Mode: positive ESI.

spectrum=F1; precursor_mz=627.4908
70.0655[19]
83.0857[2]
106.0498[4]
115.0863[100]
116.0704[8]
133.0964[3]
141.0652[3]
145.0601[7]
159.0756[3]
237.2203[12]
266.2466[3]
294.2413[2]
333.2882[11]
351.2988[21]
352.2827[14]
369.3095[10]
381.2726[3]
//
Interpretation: C35H67N2O7+; most likely C35H66N2O7 as [M+H]+. No structure assigned. Likely class: Carboxylic acids and derivatives. (p = 0.83). RT = 22.2 min.
Peak assignments: 70.0655 = C4H8N+; 106.0498 = C3H8NO3+; 115.0863 = C5H11N2O+; 116.0704 = C5H10NO2+; 145.0601 = C5H9N2O3+; 237.2203 = C16H29O+; 333.2882 = C21H37N2O+; 351.2988 = C21H39N2O2+; 352.2827 = C21H38NO3+; 369.3095 = C21H41N2O3+

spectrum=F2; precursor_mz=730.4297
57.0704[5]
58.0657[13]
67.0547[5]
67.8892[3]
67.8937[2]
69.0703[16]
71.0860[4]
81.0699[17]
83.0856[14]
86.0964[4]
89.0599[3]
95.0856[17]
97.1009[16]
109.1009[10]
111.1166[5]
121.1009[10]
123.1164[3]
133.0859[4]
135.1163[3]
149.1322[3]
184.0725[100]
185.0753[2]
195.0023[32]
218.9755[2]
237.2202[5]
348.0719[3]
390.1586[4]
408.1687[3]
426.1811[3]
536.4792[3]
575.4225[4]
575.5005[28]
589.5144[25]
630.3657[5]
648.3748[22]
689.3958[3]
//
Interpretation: Low-mass fragments fit 121.1009 C9H13+, 111.1166 C8H15+, 109.1009 C8H13+, 97.1009 C7H13+, 95.0856 C7H11+, 83.0856 C6H11+, 81.0699 C6H9+, 69.0703 C5H9+, 58.0657 C3H8N+, 57.0704 C4H9+. RT = 22.3 min

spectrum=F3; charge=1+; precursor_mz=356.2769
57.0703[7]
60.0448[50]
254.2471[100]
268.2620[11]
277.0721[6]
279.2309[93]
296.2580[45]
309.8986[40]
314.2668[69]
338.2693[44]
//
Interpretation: C20H38NO4+; most likely C20H37NO4 as [M+H]+. No structure assigned. Likely class: Fatty Acyls. (p = 0.70). RT = 22.3 min.
Peak assignments: 57.0703 = C4H9+; 60.0448 = C2H6NO+; 254.2471 = C16H32NO+ (C4H6O3 lost); 268.2620 = C17H34NO+ (C3H4O3 lost); 279.2309 = C18H31O2+ (C2H7NO2 lost); 296.2580 = C18H34NO2+ (C2H4O2 lost); 338.2693 = C20H36NO3+ (H2O lost)

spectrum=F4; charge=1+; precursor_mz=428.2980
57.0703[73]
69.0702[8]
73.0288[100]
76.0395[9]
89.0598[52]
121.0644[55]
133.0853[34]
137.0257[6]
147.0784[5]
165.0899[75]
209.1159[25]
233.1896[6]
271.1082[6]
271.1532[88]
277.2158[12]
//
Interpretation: C23H42NO6+; most likely C23H38O6 as [M+NH4]+. No structure assigned. (p = 0.89). RT = 22.4 min.
Peak assignments: 57.0703 = C4H9+; 69.0702 = C5H9+; 73.0288 = C3H5O2+; 121.0644 = C8H9O+; 165.0899 = C10H13O2+; 209.1159 = C12H17O3+; 233.1896 = C16H25O+ (C7H17NO5 lost); 271.1532 = C14H23O5+ (C9H19NO lost); 277.2158 = C18H29O2+ (C5H13NO4 lost)

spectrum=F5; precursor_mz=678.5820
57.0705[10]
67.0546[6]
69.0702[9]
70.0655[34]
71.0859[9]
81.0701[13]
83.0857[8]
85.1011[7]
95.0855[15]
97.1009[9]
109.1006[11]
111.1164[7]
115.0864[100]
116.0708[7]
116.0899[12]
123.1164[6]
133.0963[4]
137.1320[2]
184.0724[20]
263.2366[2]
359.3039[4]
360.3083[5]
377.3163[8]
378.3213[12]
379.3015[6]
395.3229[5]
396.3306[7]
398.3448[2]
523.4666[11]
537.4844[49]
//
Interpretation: Tentatively CCCC=CCC=CCCCCCCCC(=O)OC(CCCCCCCCCCC)CCCCCCCC(=O)NC(CCCN)C(=O)O or a related isomer (C41H76N2O5, [M+H]+). The selected precursor is its M+1 isotope peak. (p = 0.52). RT = 22.4 min

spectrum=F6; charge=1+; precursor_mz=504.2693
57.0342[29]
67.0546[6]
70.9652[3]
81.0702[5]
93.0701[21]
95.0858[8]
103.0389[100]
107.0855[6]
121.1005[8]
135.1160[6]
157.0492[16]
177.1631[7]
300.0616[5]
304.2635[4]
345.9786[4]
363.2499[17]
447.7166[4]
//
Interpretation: Best ion formula, uncertain: C24H43NO8P+. (p = 0.81). RT = 22.5 min.
Peak assignments: 57.0342 = C3H5O+; 67.0546 = C5H7+; 81.0702 = C6H9+; 93.0701 = C7H9+; 95.0858 = C7H11+; 103.0389 = C4H7O3+; 107.0855 = C8H11+; 121.1005 = C9H13+; 135.1160 = C10H15+; 157.0492 = C7H9O4+; 177.1631 = C13H21+; 304.2635 = C20H34NO+

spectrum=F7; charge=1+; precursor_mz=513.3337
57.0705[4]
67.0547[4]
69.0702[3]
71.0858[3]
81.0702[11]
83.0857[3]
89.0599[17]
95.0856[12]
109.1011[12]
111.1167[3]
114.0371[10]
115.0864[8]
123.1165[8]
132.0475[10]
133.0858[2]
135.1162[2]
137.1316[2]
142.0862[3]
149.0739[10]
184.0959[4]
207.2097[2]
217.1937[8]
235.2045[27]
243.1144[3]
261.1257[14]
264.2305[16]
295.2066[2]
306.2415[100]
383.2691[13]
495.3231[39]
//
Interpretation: Best ion formula, uncertain: C27H49N2O5S+. (p = 0.80). RT = 22.6 min.
Peak assignments: 57.0705 = C4H9+; 67.0547 = C5H7+; 81.0702 = C6H9+; 95.0856 = C7H11+; 109.1011 = C8H13+; 114.0371 = C5H8NS+; 115.0864 = C5H11N2O+; 123.1165 = C9H15+; 132.0475 = C5H10NOS+; 149.0739 = C5H13N2OS+; 235.2045 = C16H27O+; 261.1257 = C11H21N2O3S+; 306.2415 = C19H32NO2+; 383.2691 = C24H35N2O2+ (C3H14O3S lost); 495.3231 = C27H47N2O4S+ (H2O lost)
Ranked candidates for C27H48N2O5S [M+H]+: CCCCCCCCCCCC=C=CCC(=O)N(CCC(=O)NCCS)C(=O)C(O)C(C)(C)CO: 14%; CCCCCCCCCCCC=C=CCC(=O)SCCNC(=O)CCNC(=O)C(O)C(C)(C)CO: 4%; other: 82%

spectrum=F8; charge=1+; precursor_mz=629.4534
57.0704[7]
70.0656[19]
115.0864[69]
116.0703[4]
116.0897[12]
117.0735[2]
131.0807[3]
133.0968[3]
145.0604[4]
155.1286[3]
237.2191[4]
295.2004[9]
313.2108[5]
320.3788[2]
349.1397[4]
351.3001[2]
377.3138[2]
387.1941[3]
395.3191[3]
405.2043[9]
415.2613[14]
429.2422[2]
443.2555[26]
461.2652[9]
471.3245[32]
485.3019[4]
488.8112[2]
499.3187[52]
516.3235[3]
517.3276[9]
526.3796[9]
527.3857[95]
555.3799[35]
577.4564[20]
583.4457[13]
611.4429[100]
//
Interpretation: Low-mass fragments fit 115.0864 C5H11N2O+, 70.0656 C4H8N+, 57.0704 C4H9+. Commonly read as 70.0656 (proline immonium), though other structures fit. Ranked ion formulas (unconfirmed): C34H65N2O6S+ 0.08. RT = 22.7 min

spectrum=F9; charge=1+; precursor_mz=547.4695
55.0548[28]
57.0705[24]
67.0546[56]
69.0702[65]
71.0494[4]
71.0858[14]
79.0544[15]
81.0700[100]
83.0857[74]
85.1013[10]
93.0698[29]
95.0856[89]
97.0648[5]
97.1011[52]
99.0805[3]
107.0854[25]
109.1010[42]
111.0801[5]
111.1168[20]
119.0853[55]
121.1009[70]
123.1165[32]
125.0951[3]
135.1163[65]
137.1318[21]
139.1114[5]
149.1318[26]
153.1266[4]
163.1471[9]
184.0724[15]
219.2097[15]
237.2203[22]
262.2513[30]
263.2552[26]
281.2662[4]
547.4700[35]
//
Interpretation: Best ion formula, uncertain: C35H63O4+. RT = 22.7 min.
Peak assignments: 55.0548 = C4H7+; 57.0705 = C4H9+; 67.0546 = C5H7+; 69.0702 = C5H9+; 71.0858 = C5H11+; 79.0544 = C6H7+; 81.0700 = C6H9+; 83.0857 = C6H11+; 85.1013 = C6H13+; 93.0698 = C7H9+; 95.0856 = C7H11+; 97.0648 = C6H9O+; 97.1011 = C7H13+; 107.0854 = C8H11+; 109.1010 = C8H13+; 111.0801 = C7H11O+; 111.1168 = C8H15+; 119.0853 = C9H11+; 121.1009 = C9H13+; 123.1165 = C9H15+; 135.1163 = C10H15+; 137.1318 = C10H17+; 139.1114 = C9H15O+; 149.1318 = C11H17+; 163.1471 = C12H19+; 184.0724 = C9H12O4+•; 219.2097 = C16H27+; 237.2203 = C16H29O+; 547.4700 = C35H63O4+ precursor

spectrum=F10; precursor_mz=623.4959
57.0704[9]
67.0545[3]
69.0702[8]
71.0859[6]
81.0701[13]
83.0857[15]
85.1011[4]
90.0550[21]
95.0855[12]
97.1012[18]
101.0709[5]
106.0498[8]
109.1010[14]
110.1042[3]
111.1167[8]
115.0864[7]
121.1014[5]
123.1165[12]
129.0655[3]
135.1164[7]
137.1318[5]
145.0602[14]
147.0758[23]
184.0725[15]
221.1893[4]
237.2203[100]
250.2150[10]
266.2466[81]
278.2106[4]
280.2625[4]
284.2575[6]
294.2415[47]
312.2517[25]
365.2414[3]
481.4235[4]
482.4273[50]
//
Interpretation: Best ion formula, uncertain: C36H67N2O6+. (p = 0.76). RT = 22.8 min.
Peak assignments: 57.0704 = C4H9+; 69.0702 = C5H9+; 71.0859 = C5H11+; 81.0701 = C6H9+; 83.0857 = C6H11+; 85.1011 = C6H13+; 90.0550 = C3H8NO2+; 95.0855 = C7H11+; 97.1012 = C7H13+; 101.0709 = C4H9N2O+; 106.0498 = C3H8NO3+; 109.1010 = C8H13+; 111.1167 = C8H15+; 115.0864 = C5H11N2O+; 121.1014 = C9H13+; 123.1165 = C9H15+; 135.1164 = C10H15+; 137.1318 = C10H17+; 145.0602 = C5H9N2O3+; 147.0758 = C5H11N2O3+; 184.0725 = C9H12O4+•; 221.1893 = C15H25O+; 237.2203 = C16H29O+; 266.2466 = C17H32NO+; 284.2575 = C17H34NO2+; 294.2415 = C18H32NO2+; 312.2517 = C18H34NO3+

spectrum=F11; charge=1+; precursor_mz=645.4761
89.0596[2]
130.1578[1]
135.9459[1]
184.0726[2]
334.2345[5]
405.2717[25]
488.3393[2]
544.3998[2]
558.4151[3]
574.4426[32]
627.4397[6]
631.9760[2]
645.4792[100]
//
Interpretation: Best ion formula, uncertain: C36H66N2NaO6+. This ion alone may not settle the call. (p = 0.71). RT = 22.8 min.
Peak assignments: 184.0726 = C10H11NNaO+; 334.2345 = C18H33NNaO3+; 405.2717 = C21H38N2NaO4+; 544.3998 = C33H54NO5+ (C3H12NNaO lost); 558.4151 = C34H56NO5+ (C2H10NNaO lost); 574.4426 = C33H61NNaO5+ (C3H5NO lost); 645.4792 = C36H66N2NaO6+ precursor

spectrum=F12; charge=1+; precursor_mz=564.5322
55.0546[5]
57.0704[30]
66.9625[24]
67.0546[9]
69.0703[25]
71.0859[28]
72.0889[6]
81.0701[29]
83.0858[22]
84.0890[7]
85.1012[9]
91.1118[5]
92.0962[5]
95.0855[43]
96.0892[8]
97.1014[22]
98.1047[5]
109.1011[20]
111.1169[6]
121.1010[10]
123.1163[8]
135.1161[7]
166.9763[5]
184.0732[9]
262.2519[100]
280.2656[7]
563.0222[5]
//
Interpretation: Probably Cer 36:2;O2, C36H69NO3, as [M+H]+. (p = 0.70). RT = 22.8 min.
Peak assignments: 55.0546 = C4H7+; 57.0704 = C4H9+; 67.0546 = C5H7+; 69.0703 = C5H9+; 71.0859 = C5H11+; 81.0701 = C6H9+; 83.0858 = C6H11+; 85.1012 = C6H13+; 95.0855 = C7H11+; 97.1014 = C7H13+; 109.1011 = C8H13+; 111.1169 = C8H15+; 121.1010 = C9H13+; 123.1163 = C9H15+; 135.1161 = C10H15+; 262.2519 = C18H32N+

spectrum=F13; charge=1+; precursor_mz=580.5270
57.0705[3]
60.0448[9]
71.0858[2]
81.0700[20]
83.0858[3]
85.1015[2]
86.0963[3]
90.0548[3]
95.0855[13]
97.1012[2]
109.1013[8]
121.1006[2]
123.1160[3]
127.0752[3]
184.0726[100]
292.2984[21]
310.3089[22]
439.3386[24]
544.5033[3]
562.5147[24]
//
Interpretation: Low-mass fragments fit 109.1013 C8H13+, 95.0855 C7H11+, 81.0700 C6H9+, 60.0448 C2H6NO+. RT = 23.0 min

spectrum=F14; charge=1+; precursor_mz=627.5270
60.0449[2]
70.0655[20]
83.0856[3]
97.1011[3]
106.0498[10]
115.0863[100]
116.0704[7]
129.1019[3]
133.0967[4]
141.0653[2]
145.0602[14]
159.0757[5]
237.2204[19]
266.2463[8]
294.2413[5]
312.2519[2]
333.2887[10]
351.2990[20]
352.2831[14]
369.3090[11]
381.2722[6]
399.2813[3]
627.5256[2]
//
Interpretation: C36H71N2O6+; most likely C36H70N2O6 as [M+H]+. No structure assigned. (p = 0.89). RT = 23.0 min.
Peak assignments: 70.0655 = C4H8N+; 106.0498 = C3H8NO3+; 115.0863 = C5H11N2O+; 116.0704 = C5H10NO2+; 145.0602 = C5H9N2O3+; 159.0757 = C6H11N2O3+; 237.2204 = C16H29O+; 266.2463 = C17H32NO+; 294.2413 = C18H32NO2+; 333.2887 = C21H37N2O+; 351.2990 = C21H39N2O2+; 352.2831 = C21H38NO3+; 369.3090 = C21H41N2O3+; 627.5256 = C36H71N2O6+ precursor

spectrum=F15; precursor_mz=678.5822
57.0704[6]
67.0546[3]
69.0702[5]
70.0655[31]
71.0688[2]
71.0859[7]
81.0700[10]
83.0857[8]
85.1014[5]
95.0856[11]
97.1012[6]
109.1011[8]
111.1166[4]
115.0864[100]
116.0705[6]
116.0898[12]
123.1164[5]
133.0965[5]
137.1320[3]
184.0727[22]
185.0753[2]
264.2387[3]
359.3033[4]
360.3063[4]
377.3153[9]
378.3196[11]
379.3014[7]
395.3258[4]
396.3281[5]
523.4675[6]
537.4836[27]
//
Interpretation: Tentatively CCCC=CCC=CCCCCCCCC(=O)OC(CCCCCCCCCCC)CCCCCCCC(=O)NC(CCCN)C(=O)O or a related isomer (C41H76N2O5, [M+H]+). The selected precursor is its M+1 isotope peak. (p = 0.52). RT = 23.0 min

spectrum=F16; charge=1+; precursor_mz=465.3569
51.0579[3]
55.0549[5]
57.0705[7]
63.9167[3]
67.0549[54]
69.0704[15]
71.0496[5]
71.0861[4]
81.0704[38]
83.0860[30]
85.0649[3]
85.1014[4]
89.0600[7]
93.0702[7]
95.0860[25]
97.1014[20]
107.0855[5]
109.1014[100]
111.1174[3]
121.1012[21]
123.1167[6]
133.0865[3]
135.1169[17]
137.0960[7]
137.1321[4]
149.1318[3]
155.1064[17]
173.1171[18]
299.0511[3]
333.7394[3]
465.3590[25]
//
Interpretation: Low-mass fragments fit 173.1171 C9H17O3+, 155.1064 C9H15O2+, 137.0960 C9H13O+, 135.1169 C10H15+, 123.1167 C9H15+, 121.1012 C9H13+, 109.1014 C8H13+, 107.0855 C8H11+, 97.1014 C7H13+, 95.0860 C7H11+, 93.0702 C7H9+, 89.0600 C4H9O2+, 83.0860 C6H11+, 71.0496 C4H7O+, 69.0704 C5H9+. RT = 23.0 min

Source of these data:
Species: Arcticibacterium luteifluviistationis
Mass spectrometer: Q Exactive Plus
Preparation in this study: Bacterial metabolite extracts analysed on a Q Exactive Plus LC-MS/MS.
Setting: Wadden Sea isolate
Material: bacterial metabolite extract
Data set: microbeMASST submission MPI Bremen
Keywords: Bacteria, Metabolite extract
MassIVE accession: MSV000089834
